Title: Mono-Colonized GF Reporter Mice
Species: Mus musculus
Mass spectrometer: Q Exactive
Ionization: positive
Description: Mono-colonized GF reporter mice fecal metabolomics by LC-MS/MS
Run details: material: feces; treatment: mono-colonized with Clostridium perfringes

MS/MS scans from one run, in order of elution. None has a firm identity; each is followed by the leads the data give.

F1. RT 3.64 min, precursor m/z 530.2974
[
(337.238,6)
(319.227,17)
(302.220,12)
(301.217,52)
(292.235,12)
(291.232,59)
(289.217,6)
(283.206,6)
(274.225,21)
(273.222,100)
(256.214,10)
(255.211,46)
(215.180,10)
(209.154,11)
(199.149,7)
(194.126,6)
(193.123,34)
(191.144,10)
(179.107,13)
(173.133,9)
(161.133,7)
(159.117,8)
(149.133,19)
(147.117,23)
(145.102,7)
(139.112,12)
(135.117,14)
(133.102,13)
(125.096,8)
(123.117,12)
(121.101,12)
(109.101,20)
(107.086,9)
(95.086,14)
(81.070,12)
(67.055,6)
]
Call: Low-mass fragments fit 173.133 C13H17+, 161.133 C12H17+, 159.117 C12H15+, 149.133 C11H17+, 147.117 C11H15+, 145.102 C11H13+, 139.112 C9H15O+, 135.117 C10H15+, 133.102 C10H13+, 125.096 C8H13O+, 123.117 C9H15+, 121.101 C9H13+, 109.101 C8H13+, 107.086 C8H11+, 95.086 C7H11+, 81.070 C6H9+, 67.055 C5H7+. No confident formula. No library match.

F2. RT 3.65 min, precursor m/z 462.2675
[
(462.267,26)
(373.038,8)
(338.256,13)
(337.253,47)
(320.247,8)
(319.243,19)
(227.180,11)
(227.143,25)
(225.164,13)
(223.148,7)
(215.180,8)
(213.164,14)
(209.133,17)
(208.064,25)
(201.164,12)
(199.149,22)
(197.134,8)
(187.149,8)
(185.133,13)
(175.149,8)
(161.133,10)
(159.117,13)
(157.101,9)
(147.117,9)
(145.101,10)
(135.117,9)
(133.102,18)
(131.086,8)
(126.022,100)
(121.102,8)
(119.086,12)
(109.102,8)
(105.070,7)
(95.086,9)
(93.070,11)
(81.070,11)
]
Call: Best ion formula, uncertain: C26H40NO4S+.
Peak formulas, by exact mass: 81.070 = C6H9+ | 93.070 = C7H9+ | 95.086 = C7H11+ | 105.070 = C8H9+ | 109.102 = C8H13+ | 119.086 = C9H11+ | 121.102 = C9H13+ | 126.022 = C2H8NO3S+ | 131.086 = C10H11+ | 133.102 = C10H13+ | 135.117 = C10H15+ | 145.101 = C11H13+ | 147.117 = C11H15+ | 157.101 = C12H13+ | 159.117 = C12H15+ | 161.133 = C12H17+ | 175.149 = C13H19+ | 185.133 = C14H17+ | 187.149 = C14H19+ | 197.134 = C15H17+ | 199.149 = C15H19+ | 201.164 = C15H21+ | 208.064 = C7H14NO4S+ | 209.133 = C16H17+ | 213.164 = C16H21+ | 215.180 = C16H23+ | 223.148 = C17H19+ | 225.164 = C17H21+ | 227.143 = C16H19O+ | 227.180 = C17H23+ | 319.243 = C24H31+ | 337.253 = C24H33O+ | 462.267 = C26H40NO4S+ precursor

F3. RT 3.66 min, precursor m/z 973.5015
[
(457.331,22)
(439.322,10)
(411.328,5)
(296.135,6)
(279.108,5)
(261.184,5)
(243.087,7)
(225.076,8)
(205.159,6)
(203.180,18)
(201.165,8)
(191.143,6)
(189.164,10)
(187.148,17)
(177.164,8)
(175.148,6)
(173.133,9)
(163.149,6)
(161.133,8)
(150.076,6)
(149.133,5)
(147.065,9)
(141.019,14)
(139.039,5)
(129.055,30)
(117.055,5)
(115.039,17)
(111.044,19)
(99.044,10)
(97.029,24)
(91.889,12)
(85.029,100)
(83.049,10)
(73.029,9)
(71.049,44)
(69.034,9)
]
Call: Tentatively CC1OC(OC2C(CO)OC(OCC3OC(OC(=O)C45CCC(C)(C)CC4C4=CCC6C7(C)CC(O)C(O)C(C)(C(=O)O)C7CCC6(C)C4(C)CC5)C(O)C(O)C3O)C(O)C2O)C(O)C(O)C1O or a related isomer (C48H76O20, [M+H]+).
Peak formulas, by exact mass: 69.034 = C4H5O+ | 71.049 = C4H7O+ | 73.029 = C3H5O2+ | 83.049 = C5H7O+ | 85.029 = C4H5O2+ | 97.029 = C5H5O2+ | 99.044 = C5H7O2+ | 111.044 = C6H7O2+ | 115.039 = C5H7O3+ | 117.055 = C5H9O3+ | 129.055 = C6H9O3+ | 139.039 = C7H7O3+ | 141.019 = C6H5O4+ | 147.065 = C6H11O4+ | 149.133 = C11H17+ | 161.133 = C12H17+ | 163.149 = C12H19+ | 173.133 = C13H17+ | 175.148 = C13H19+ | 177.164 = C13H21+ | 187.148 = C14H19+ | 189.164 = C14H21+ | 191.143 = C13H19O+ | 201.165 = C15H21+ | 203.180 = C15H23+ | 205.159 = C14H21O+ | 225.076 = C11H13O5+ | 243.087 = C11H15O6+ | 261.184 = C17H25O2+ | 279.108 = C11H19O8+ | 411.328 = C28H43O2+ | 439.322 = C29H43O3+ | 457.331 = C29H45O4+

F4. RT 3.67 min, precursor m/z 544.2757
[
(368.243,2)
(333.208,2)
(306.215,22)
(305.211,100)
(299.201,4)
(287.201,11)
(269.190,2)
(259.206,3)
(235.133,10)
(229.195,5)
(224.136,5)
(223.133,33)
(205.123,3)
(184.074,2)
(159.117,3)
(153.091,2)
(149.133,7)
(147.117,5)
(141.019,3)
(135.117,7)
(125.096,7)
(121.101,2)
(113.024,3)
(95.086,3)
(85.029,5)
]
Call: Best ion formula, uncertain: C26H42NO11+.
Peak formulas, by exact mass: 85.029 = C4H5O2+ | 125.096 = C8H13O+ | 135.117 = C10H15+ | 147.117 = C11H15+ | 149.133 = C11H17+ | 223.133 = C13H19O3+ | 229.195 = C17H25+ | 235.133 = C14H19O3+ | 287.201 = C19H27O2+ | 305.211 = C19H29O3+

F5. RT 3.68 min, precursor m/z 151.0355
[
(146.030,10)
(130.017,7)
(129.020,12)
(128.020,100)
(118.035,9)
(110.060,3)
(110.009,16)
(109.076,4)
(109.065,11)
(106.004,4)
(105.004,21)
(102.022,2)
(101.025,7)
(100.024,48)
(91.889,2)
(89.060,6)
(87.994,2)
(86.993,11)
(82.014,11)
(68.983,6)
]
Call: Reads as magnesium adduct ion (MgC5H7N2O2+).

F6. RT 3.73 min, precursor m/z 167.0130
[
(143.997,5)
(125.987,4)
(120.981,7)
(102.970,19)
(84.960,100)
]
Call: Likely inorganic or metal-containing ion.

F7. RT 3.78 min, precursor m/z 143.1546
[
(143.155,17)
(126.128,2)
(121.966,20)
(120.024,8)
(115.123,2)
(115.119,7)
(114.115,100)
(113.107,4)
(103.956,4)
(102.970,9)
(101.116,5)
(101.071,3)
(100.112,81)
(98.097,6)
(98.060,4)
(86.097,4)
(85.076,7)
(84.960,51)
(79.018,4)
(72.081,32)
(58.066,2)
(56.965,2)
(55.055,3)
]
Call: C8H19N2+; most likely C8H18N2 as [M+H]+. No structure assigned.
Peak formulas, by exact mass: 72.081 = C4H10N+ | 85.076 = C4H9N2+ | 98.097 = C6H12N+ | 100.112 = C6H14N+ | 143.155 = C8H19N2+ precursor

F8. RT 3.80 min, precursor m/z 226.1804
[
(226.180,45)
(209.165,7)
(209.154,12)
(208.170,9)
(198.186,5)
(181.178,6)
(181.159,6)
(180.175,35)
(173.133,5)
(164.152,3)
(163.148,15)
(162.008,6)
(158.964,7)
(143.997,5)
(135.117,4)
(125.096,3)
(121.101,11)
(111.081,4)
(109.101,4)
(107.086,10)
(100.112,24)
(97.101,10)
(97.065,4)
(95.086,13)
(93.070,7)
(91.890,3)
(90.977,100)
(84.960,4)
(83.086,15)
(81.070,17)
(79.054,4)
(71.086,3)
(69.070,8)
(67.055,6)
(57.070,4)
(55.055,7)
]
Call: Best ion formula, uncertain: C13H24NO2+.
Peak formulas, by exact mass: 55.055 = C4H7+ | 67.055 = C5H7+ | 69.070 = C5H9+ | 81.070 = C6H9+ | 83.086 = C6H11+ | 93.070 = C7H9+ | 95.086 = C7H11+ | 97.065 = C6H9O+ | 97.101 = C7H13+ | 100.112 = C6H14N+ | 107.086 = C8H11+ | 111.081 = C7H11O+ | 121.101 = C9H13+ | 135.117 = C10H15+ | 163.148 = C12H19+ | 173.133 = C13H17+ | 180.175 = C12H22N+ | 181.159 = C12H21O+ | 198.186 = C12H24NO+ | 208.170 = C13H22NO+ | 209.154 = C13H21O2+ | 226.180 = C13H24NO2+ precursor

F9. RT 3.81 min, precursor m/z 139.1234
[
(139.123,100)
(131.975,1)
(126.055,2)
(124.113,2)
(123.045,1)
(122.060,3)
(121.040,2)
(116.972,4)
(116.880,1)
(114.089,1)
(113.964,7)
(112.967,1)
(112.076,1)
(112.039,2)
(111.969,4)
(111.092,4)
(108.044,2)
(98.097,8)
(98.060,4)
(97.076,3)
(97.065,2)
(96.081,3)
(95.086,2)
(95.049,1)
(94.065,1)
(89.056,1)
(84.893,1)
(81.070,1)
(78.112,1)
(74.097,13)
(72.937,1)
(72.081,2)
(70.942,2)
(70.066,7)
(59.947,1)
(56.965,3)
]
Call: Best ion formula, uncertain: C8H15N2+. This scan alone may not settle the call.

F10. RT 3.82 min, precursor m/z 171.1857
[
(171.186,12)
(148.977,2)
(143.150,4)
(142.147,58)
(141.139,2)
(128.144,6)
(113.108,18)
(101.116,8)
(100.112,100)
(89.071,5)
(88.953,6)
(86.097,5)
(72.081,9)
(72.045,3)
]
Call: C10H23N2+; most likely C10H22N2 as [M+H]+. No structure assigned.
Possible structures for C10H22N2 [M+H]+ (probability): N,N,N',N'-tetraethylethene-1,2-diamine, CCN(C=CN(CC)CC)CC 0.17 | none of these 0.83
Peak formulas, by exact mass: 72.081 = C4H10N+ | 86.097 = C5H12N+ | 100.112 = C6H14N+ | 113.108 = C6H13N2+ | 128.144 = C8H18N+ | 171.186 = C10H23N2+ precursor

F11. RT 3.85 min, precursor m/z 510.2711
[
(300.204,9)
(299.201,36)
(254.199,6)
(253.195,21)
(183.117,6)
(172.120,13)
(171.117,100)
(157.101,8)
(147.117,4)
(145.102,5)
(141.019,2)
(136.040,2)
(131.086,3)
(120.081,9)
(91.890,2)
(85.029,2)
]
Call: Best ion formula, uncertain: C26H40NO9+.
Peak formulas, by exact mass: 145.102 = C11H13+ | 157.101 = C12H13+ | 171.117 = C13H15+ | 183.117 = C14H15+ | 253.195 = C19H25+ | 299.201 = C20H27O2+

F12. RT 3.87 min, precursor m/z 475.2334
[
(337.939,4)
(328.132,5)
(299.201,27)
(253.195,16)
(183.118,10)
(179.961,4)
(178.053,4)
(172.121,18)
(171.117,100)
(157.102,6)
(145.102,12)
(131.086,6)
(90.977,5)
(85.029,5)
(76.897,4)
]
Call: C26H35O8+; most likely C26H34O8 as [M+H]+. No structure assigned.
Peak formulas, by exact mass: 85.029 = C4H5O2+ | 131.086 = C10H11+ | 145.102 = C11H13+ | 157.102 = C12H13+ | 171.117 = C13H15+ | 183.118 = C14H15+ | 253.195 = C19H25+ | 299.201 = C20H27O2+

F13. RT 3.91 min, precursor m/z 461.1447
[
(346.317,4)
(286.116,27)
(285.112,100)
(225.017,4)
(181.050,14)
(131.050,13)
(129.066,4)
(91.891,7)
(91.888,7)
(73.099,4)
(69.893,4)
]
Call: C23H25O10+; most likely C23H24O10 as [M+H]+. No structure assigned. This scan alone may not settle the call.
Peak formulas, by exact mass: 131.050 = C9H7O+ | 181.050 = C9H9O4+ | 285.112 = C17H17O4+

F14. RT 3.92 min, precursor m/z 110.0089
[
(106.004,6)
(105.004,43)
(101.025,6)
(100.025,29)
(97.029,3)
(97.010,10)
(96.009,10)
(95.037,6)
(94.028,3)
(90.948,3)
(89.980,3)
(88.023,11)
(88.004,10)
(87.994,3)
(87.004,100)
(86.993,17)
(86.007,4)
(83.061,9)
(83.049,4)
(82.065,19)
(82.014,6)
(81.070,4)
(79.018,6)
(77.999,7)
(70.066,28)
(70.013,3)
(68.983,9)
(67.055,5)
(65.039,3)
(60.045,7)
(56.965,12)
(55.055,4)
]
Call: Reads as magnesium adduct ion (MgC3H4NO2+).

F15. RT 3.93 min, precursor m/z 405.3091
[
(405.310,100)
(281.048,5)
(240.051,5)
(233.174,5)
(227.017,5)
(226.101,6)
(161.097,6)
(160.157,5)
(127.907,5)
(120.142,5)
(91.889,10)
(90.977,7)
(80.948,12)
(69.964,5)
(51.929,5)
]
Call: Best ion formula, uncertain: C22H42N2NaO3+. Another ion of the same compound would help confirm this.

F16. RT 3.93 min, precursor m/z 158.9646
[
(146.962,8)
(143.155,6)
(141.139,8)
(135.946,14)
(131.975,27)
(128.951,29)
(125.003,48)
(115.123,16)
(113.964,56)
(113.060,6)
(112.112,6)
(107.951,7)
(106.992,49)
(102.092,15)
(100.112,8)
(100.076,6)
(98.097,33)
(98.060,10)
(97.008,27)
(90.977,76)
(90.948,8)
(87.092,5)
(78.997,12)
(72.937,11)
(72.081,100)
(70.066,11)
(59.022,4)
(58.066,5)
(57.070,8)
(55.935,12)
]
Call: Neutral losses: HPO3 to 78.997. No confident formula. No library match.
